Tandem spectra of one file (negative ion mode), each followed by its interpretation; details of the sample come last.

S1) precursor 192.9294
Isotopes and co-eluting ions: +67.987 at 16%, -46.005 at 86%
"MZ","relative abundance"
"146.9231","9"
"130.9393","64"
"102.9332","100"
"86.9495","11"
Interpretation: Reads as inorganic or metal-containing ion. Retention time: 725 s. Energy setting: 35.

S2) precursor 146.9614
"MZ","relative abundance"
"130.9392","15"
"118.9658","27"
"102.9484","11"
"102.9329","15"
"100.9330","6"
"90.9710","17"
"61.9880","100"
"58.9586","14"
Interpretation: Reads as inorganic or metal-containing ion. The spectrum may be mixed. Retention time: 726 s. Energy setting: 35.

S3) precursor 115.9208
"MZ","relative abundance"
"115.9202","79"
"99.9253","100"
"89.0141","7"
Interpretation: Reads as inorganic or metal-containing ion. A better scan would help confirm this. Retention time: 726 s. Energy setting: 35.

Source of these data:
Organism or sample type: Homo sapiens
Acquired on: Thermo Orbitrap Fusion Lumos Tribrid
Run details: method: reversed-phase negative mode; material: pre-infusion CD19 CAR-T cells; clinical group: leukemia; sample source: CAR-T cells; outcome: Short term responders
Dataset: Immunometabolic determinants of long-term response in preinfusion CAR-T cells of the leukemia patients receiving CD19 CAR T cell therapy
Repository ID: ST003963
